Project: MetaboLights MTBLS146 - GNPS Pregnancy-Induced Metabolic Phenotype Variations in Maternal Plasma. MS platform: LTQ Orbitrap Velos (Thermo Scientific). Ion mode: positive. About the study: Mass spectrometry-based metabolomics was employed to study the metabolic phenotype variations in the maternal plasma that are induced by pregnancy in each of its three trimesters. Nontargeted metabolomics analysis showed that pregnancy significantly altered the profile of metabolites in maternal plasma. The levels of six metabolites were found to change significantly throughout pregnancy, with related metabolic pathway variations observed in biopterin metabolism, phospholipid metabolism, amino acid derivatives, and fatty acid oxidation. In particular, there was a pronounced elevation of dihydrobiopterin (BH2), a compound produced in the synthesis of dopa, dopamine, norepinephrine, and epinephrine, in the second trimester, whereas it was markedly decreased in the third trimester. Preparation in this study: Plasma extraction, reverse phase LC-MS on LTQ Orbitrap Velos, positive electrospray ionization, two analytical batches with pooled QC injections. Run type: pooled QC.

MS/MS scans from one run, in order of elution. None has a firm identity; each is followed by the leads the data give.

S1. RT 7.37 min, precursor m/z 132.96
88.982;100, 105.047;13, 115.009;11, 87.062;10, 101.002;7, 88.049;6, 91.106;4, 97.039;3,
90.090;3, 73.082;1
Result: Reads as inorganic or metal-containing ion. A better scan would help confirm this. Confidence 0.78.

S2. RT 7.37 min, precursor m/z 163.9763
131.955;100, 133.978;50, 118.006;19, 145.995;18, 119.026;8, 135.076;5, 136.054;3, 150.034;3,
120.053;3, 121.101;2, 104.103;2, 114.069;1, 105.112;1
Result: Reads as inorganic or metal-containing ion. A better scan would help confirm this. Confidence 0.73.

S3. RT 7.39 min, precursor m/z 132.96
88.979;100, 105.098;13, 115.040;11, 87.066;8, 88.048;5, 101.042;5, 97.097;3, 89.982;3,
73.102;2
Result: Reads as inorganic or metal-containing ion. A better scan would help confirm this. Confidence 0.78.
